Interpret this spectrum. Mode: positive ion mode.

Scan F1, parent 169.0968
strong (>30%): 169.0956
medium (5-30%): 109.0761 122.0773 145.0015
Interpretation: Best ion formula, uncertain: C8H13N2O2+. Retention 3.5 min.

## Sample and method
Mass spectrometer: maXis
Study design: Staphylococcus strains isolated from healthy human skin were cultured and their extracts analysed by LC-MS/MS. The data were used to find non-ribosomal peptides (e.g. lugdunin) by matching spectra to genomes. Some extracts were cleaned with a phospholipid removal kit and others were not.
Run type: blank
Data set: Staphylococcus healthy skin isolates
